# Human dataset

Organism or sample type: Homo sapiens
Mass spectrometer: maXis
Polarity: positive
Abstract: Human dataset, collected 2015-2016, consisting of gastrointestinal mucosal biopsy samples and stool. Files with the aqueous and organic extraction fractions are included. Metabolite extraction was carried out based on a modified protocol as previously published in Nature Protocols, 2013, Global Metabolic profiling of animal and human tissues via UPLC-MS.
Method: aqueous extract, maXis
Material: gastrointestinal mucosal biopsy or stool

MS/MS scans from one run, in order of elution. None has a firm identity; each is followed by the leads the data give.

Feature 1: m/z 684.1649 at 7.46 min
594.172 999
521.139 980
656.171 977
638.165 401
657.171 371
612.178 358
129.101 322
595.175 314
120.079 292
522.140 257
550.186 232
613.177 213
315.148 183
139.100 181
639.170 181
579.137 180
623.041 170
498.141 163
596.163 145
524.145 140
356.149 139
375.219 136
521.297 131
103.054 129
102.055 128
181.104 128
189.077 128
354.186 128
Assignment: Losses from the precursor: CO to 656.171. Fragments with one fitting formula: 103.054 C8H7+, 102.055 C4H8NO2+.

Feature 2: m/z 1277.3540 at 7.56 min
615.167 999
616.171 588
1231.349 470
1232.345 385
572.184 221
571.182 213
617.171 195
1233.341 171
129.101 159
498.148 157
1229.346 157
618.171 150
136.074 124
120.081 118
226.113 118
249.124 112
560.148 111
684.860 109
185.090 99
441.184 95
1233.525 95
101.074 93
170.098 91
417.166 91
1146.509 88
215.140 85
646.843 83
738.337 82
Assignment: Losses from the precursor: CH2O2 to 1231.349, CH4S to 1229.346.

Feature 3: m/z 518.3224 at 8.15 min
184.073 999 C5H15NO4P+
518.323 230 precursor
104.107 182 C5H14NO+
185.079 91
124.999 78 C2H6O4P+
457.236 69
166.061 62
335.262 60
311.257 56 C19H35O3+
258.115 51
496.745 48
248.878 44
219.039 42
458.123 42
146.983 41 C4H4O4P+
250.107 40 C13H16NO4+
121.097 39
184.138 38
220.920 38
335.229 38
150.978 37
501.315 37
105.106 36
262.935 36
245.061 35
255.841 35
459.205 35
98.978 34
Assignment: C26H49NO7P+; most likely C26H48NO7P as [M+H]+. No structure assigned. Class: Glycerophospholipids. Estimated probability 0.97.

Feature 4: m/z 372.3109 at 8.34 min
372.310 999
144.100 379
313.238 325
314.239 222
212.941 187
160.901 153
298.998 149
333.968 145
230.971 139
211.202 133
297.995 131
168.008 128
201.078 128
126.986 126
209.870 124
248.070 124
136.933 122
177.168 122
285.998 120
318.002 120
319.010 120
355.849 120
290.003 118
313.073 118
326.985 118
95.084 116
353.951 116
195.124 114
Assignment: Best ion formula, uncertain: C21H42NO4+. Some main peaks are unassigned, so the spectrum may be mixed.

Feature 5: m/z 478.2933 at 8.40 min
184.073 999 C5H15NO4P+
337.272 621 C21H37O3+
338.281 237 C17H41NO3P+
104.107 162 C5H14NO+
299.259 88 C18H35O3+
133.094 86
166.055 84
123.117 70 C9H15+
339.269 69
177.157 57
395.120 56
341.074 50
337.198 48
373.247 48 C20H38O4P+
131.079 45
464.306 44
136.057 43
353.928 43
98.980 43
287.115 43
153.128 42 C10H17O+
263.239 42
134.974 41
149.150 41
92.061 40
206.066 40
217.920 40
149.125 40
Assignment: Best ion formula, uncertain: C23H45NO7P+. Class: Glycerophospholipids. Estimated probability 0.59.

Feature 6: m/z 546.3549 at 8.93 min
184.072 999 C5H15NO4P+
104.106 203 C5H14NO+
546.352 156 precursor
339.294 149
146.977 124
185.072 92
528.350 74
469.261 66
485.253 64
363.286 59 C23H39O3+
528.744 56
105.111 53
339.174 53
361.284 51 C20H42O3P+
278.068 50
269.088 49
523.369 46
364.282 45 C22H38NO3+
125.089 43
258.108 43 C8H21NO6P+
281.118 43 C18H17O3+
365.293 43
543.421 42
105.061 42
149.096 42 C10H13O+
121.108 41
152.059 41
270.221 41 C19H28N+
Assignment: Probably LPC 20:3, C28H52NO7P, as [M+H]+. Estimated probability 0.76.

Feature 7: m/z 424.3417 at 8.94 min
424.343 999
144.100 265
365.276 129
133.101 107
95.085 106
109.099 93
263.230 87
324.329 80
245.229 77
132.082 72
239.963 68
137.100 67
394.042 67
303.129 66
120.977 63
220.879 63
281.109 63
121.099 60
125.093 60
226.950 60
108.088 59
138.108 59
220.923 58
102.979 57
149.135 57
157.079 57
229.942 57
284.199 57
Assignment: Best ion formula, uncertain: C25H46NO4+.

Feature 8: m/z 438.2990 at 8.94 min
266.282 999 C18H36N+
267.286 214
284.292 196 C18H38NO+
420.286 122 C21H43NO5P+ loss of H2O
285.295 108
155.009 104 C3H8O5P+
364.256 99
98.985 95 H4O4P+
225.121 76
198.054 75
268.290 74
184.072 65 C5H15NO4P+
195.108 64
438.300 63 precursor
292.054 60
121.101 54 C9H13+
304.286 51
136.055 45
158.976 45
142.006 44
351.781 43
105.027 43
130.071 43
174.986 42
231.068 42
421.286 42
280.772 41
329.183 41
Assignment: Best ion formula, uncertain: C21H45NO6P+. Estimated probability 0.80.

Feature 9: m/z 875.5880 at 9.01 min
438.296 999
439.300 242
266.284 229 C18H36N+
420.285 217 C21H43NO5P+
284.295 136 C18H38NO+
155.010 119 C3H8O5P+
129.103 105
120.077 81
395.251 77
421.289 76
142.030 73
285.297 72
364.259 69
440.299 65
104.108 62
267.284 60
523.359 50 C25H51N2O9+
365.267 47
544.344 47
201.113 44 C10H17O4+
198.049 43
217.149 39
133.055 38
206.132 37
106.056 37
100.075 36
184.071 36
515.238 36
Assignment: Best ion formula, uncertain: C42H89N2O12P2+. Another ion of the same compound would help confirm this. Estimated probability 0.50.

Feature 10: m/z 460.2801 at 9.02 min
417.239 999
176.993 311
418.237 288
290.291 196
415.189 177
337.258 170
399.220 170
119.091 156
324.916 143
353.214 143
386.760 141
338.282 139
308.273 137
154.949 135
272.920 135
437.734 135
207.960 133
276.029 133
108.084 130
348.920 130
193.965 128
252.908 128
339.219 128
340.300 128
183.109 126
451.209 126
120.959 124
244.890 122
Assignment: Ion formula C21H44NNaO6P+; adduct and structure open. This scan alone may not settle the call.

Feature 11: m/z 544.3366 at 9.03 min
485.262 999 C23H43NaO7P+ loss of C3H9N
104.106 388 C5H14NO+
486.264 328
339.286 295
146.981 279 C2H5NaO4P+
544.335 240 precursor
184.073 104
504.341 74
340.285 65 C20H38NO3+
487.270 62
541.834 56
221.024 48
501.225 34
105.108 32
504.278 31
241.108 30
372.711 30
442.250 30
441.226 30
505.340 29
180.962 28
426.684 27
184.104 27
346.969 26
234.011 25
309.034 25
488.281 25
164.998 25
Assignment: C26H52NNaO7P+; most likely C26H52NO7P as [M+Na]+. No structure assigned. Class: Glycerophospholipids. Estimated probability 0.96.

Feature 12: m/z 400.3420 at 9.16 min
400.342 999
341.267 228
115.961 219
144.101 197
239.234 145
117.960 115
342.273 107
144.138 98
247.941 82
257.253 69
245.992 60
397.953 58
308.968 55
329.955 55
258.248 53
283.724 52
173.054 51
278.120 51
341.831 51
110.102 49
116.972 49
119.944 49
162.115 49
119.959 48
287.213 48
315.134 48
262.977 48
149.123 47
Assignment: Ion formula C23H46NO4+; adduct and structure open.

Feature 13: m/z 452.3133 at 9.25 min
280.299 999 C19H38N+
281.304 394
298.304 216
405.158 200
313.274 149 C19H37O3+
434.295 149
169.029 146
450.364 116
246.087 112 C10H17NO4P+
313.208 112
155.010 102 C3H8O5P+
365.814 90
98.100 89
155.191 88
337.012 86
158.040 85
332.999 81
328.405 80
278.276 76
354.235 76
133.096 74
208.976 74
365.016 74
157.104 73
259.001 73
273.107 73
326.811 73
377.853 73
Assignment: C22H47NO6P+; most likely C22H46NO6P as [M+H]+. No structure assigned. Class: Glycerophospholipids. This scan alone may not settle the call. Estimated probability 0.91.

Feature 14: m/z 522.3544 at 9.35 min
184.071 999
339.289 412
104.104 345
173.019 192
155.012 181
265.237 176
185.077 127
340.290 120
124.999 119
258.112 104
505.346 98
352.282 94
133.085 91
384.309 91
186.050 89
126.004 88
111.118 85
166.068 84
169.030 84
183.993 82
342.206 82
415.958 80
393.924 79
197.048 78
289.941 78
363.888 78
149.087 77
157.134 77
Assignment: Ion formula C26H53NO7P+; adduct and structure open.

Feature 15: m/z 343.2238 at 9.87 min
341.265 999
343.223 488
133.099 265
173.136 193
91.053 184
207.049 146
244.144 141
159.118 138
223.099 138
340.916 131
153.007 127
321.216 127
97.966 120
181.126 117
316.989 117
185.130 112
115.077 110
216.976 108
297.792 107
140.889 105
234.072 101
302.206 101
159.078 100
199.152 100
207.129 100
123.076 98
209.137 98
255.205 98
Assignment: Best ion formula, uncertain: C20H32NaO3+. Another ion of the same compound would help confirm this. Some main peaks are unassigned, so the spectrum may be mixed.

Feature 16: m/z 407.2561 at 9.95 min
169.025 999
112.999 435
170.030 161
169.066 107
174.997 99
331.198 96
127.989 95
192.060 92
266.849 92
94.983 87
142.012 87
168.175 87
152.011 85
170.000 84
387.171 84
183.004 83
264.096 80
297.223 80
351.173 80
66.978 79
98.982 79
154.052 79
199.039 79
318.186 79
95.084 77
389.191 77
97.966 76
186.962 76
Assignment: Fragments with one fitting formula: 168.175 C11H22N+, 142.012 C5H4NO4+.

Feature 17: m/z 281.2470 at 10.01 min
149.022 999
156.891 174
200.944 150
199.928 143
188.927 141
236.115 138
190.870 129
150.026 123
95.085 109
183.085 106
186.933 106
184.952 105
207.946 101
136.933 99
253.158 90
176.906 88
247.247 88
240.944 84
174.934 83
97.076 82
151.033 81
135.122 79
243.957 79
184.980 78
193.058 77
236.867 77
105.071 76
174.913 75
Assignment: Best ion formula, uncertain: C18H33O2+. This scan alone may not settle the call. Some main peaks are unassigned, so the spectrum may be mixed.

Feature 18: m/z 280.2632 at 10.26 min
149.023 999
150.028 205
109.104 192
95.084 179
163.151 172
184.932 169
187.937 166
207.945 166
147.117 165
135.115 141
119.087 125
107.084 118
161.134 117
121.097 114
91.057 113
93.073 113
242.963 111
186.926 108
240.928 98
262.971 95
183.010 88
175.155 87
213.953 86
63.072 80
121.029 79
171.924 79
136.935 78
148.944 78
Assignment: Best ion formula, uncertain: C18H34NO+. Some main peaks are unassigned, so the spectrum may be mixed.

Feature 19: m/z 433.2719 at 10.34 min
169.026 999 C4H10O5P+
112.999 439 CH6O4P+
135.113 103
245.042 86
107.084 76
201.116 75
97.026 73
198.902 71
364.825 70
295.167 69 C13H28O5P+
347.103 69
144.999 68
163.951 68
174.093 68
413.241 68
275.075 67
408.708 67
121.104 66
311.162 66 C13H28O6P+
141.975 65
150.944 65 C2O6P+
413.148 65
115.005 64
98.980 63
203.017 63
328.934 63
346.906 63
314.168 62
Assignment: Best ion formula, uncertain: C22H42O6P+. This scan alone may not settle the call. Estimated probability 0.78.
